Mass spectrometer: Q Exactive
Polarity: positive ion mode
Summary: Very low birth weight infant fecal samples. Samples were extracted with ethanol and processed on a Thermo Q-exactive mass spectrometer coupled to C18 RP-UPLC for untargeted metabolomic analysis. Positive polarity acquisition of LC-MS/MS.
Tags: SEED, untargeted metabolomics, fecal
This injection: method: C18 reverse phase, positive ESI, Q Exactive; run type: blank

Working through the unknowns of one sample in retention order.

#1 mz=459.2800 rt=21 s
(73.0287) 39 "C3H5O2+"
(87.0441) 16 "C4H7O2+"
(89.0598) 100 "C4H9O2+"
(93.1303) 4
(133.0859) 50
(177.1112) 4 "C8H17O4+"
(415.2544) 8 "C18H39O10+ loss of C2H4O"
Assignment: [M+H]+ of C20H42O11, probably decaethylene glycol, OCCOCCOCCOCCOCCOCCOCCOCCOCCOCCO. Confidence 0.77.
Chance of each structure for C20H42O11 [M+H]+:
  decaethylene glycol, OCCOCCOCCOCCOCCOCCOCCOCCOCCOCCO 0.77
  other 0.23

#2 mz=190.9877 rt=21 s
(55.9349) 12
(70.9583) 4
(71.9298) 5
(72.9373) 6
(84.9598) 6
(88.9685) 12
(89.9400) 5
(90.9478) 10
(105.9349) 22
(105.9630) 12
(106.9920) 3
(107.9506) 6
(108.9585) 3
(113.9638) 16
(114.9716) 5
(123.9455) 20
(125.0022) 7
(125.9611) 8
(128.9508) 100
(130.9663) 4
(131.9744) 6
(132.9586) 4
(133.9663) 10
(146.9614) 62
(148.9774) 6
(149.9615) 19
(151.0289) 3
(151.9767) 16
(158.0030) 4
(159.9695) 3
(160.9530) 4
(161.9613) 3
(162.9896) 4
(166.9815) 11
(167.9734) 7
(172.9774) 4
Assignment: Reads as inorganic or metal-containing ion. Confidence 0.80.

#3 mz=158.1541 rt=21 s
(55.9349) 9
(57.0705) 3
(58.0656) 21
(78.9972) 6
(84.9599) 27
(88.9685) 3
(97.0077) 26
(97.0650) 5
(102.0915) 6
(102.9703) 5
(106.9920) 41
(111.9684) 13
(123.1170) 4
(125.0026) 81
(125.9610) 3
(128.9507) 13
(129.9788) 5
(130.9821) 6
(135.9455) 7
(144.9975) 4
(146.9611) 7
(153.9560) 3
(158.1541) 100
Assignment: Ion formula probably C9H20NO+. Much of the strong signal is not assigned to this ion.

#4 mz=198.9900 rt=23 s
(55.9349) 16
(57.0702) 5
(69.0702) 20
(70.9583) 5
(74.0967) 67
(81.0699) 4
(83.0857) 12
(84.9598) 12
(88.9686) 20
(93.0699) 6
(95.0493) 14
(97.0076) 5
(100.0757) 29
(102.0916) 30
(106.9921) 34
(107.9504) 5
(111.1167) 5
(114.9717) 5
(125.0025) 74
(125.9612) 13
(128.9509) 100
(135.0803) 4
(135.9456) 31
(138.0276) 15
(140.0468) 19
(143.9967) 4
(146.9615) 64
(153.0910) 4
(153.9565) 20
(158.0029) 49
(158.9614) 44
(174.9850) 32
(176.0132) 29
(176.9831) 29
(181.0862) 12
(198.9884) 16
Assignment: Reads as iron adduct ion (FeC3H11O6+). Confidence 0.94.

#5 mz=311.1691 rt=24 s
(57.0704) 5 "C4H9+"
(73.0288) 74 "C3H5O2+"
(87.0443) 5 "C4H7O2+"
(89.0598) 100 "C4H9O2+"
(90.0631) 4
(133.0860) 43
(160.8298) 3
(177.1120) 13 "C8H17O4+"
(195.1233) 3
(239.1481) 4
(244.0946) 4
(283.1749) 6 "C12H27O7+ loss of CO"
(288.9279) 7
Assignment: [M+H]+ of C13H26O8; a weak lead is O=COCCOCCOCCOCCOCCOCCO or something close to it. Confidence 0.52.
Chance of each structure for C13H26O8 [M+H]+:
  O=COCCOCCOCCOCCOCCOCCO 0.41
  O=C(O)CCOCCOCCOCCOCCOCCO 0.03
  other 0.56

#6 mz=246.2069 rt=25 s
(57.0706) 3 "C4H9+"
(59.0498) 2 "C3H7O+"
(62.0605) 11 "C2H8NO+"
(73.0289) 11 "C3H5O2+"
(85.0766) 2
(95.0489) 3 "C6H7O+"
(102.0915) 32 "C5H12NO+"
(103.8781) 3
(106.0864) 4 "C4H12NO2+"
(115.0369) 4
(124.0874) 12
(141.8654) 3
(146.1172) 4 "C7H16NO2+"
(149.9633) 3
(192.9650) 5
(198.9890) 25
(222.9759) 15
(246.2065) 100 "precursor"
Assignment: Likely formula C13H27NO3 ([M+H]+, ion C13H28NO3+). Confidence 0.71.

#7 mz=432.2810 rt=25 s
(87.0443) 4
(89.0598) 100 "C4H9O2+"
(90.0630) 4
(133.0860) 73
(177.1121) 20 "C8H17O4+"
(415.2532) 18 "C18H39O10+ loss of NH3"
Assignment: [M+NH4]+ of C18H38O10, probably Nonaethylene glycol, OCCOCCOCCOCCOCCOCCOCCOCCOCCO. Confidence 0.87.
Chance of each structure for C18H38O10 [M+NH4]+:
  Nonaethylene glycol, OCCOCCOCCOCCOCCOCCOCCOCCOCCO 0.87
  other 0.13

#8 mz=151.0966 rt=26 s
(89.0598) 100 "C4H9O2+ loss of C2H6O2"
(90.0630) 6
(91.0543) 4
(95.0855) 3
(99.0033) 10
(100.0244) 7
(105.0032) 4
(105.0335) 5
(106.0369) 11
(107.0705) 4
(107.0857) 3
(122.0193) 30
(123.0804) 6
(128.0194) 18
(128.9866) 12
(132.0038) 10
(151.0962) 7 "precursor"
Assignment: [M+H]+ of C6H14O4, probably Triethylene glycol, OCCOCCOCCO. Confidence 0.71.
Chance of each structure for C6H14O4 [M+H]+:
  Triethylene glycol, OCCOCCOCCO 0.71
  other 0.29

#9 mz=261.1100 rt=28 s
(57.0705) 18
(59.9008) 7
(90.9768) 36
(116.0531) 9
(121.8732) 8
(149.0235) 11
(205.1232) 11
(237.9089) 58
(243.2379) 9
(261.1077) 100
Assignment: Reads as inorganic or metal-containing ion. This scan alone may not settle the call. Confidence 0.73.

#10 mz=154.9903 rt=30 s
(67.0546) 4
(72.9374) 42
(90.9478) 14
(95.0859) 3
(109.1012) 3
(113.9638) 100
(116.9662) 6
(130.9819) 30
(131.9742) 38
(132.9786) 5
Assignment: Reads as inorganic or metal-containing ion. Confidence 0.80.

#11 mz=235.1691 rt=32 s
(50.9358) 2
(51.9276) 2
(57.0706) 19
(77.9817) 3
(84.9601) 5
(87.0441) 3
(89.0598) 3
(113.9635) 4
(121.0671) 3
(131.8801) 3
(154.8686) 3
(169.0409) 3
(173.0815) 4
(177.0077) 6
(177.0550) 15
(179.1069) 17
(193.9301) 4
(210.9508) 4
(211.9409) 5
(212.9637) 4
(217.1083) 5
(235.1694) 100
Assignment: Likely formula C15H22O2 ([M+H]+, ion C15H23O2+).

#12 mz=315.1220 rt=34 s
(105.0336) 15 "C7H5O+ benzoyl"
(149.0599) 100 "C9H9O2+"
(150.0632) 12
(268.0975) 3
Assignment: [M+H]+ of C18H18O5, probably Diethylene glycol dibenzoate, O=C(OCCOCCOC(=O)c1ccccc1)c1ccccc1. Confidence 0.84.
Chance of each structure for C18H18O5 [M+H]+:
  Diethylene glycol dibenzoate, O=C(OCCOCCOC(=O)c1ccccc1)c1ccccc1 0.84
  other 0.16

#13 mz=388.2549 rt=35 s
(74.0967) 5
(87.0442) 4 "C4H7O2+"
(89.0599) 100 "C4H9O2+"
(90.0631) 4
(133.0861) 65
(134.0892) 5
(177.1122) 16 "C8H17O4+"
(371.2271) 16 "C16H35O9+ loss of NH3"
Assignment: [M+NH4]+ of C16H34O9, probably Octaethylene glycol, OCCOCCOCCOCCOCCOCCOCCOCCO. Confidence 0.90.
Chance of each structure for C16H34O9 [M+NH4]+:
  Octaethylene glycol, OCCOCCOCCOCCOCCOCCOCCOCCO 0.90
  other 0.10

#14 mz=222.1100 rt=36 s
(58.0657) 42 "C3H8N+"
(59.0734) 2
(60.0812) 2 "C3H10N+"
(73.0288) 55 "C3H5O2+"
(89.0599) 35
(90.9768) 24
(91.0544) 9 "C7H7+"
(118.0414) 4
(119.0493) 39 "C8H7O+"
(120.0528) 2
(133.0859) 15
(135.0444) 11 "C8H7O2+ loss of C4H9NO"
(149.0233) 7 "C8H5O3+ loss of C4H11N"
(163.0390) 13 "C9H7O3+ loss of C3H9N"
(176.9805) 2
(178.1229) 45 "C11H16NO+ loss of CO2"
(179.1260) 6
(195.1228) 7
(199.9962) 5
(222.1128) 100 "precursor"
Assignment: Likely formula C12H15NO3 ([M+H]+, ion C12H16NO3+). Confidence 0.88.

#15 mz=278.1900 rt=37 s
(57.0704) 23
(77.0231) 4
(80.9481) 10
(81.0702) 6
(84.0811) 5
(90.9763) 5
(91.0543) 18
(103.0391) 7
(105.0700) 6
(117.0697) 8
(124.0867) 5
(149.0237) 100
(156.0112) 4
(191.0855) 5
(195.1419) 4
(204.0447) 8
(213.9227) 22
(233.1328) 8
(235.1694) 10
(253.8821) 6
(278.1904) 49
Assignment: Composition C20H24N+; not identified further. Much of the strong signal is not assigned to this ion.

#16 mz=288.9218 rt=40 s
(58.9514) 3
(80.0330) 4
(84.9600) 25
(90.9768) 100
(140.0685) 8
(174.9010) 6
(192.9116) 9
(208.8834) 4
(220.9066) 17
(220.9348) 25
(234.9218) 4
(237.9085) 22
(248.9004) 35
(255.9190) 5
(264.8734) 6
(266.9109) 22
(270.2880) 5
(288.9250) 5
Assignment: Reads as inorganic or metal-containing ion. Confidence 0.80.
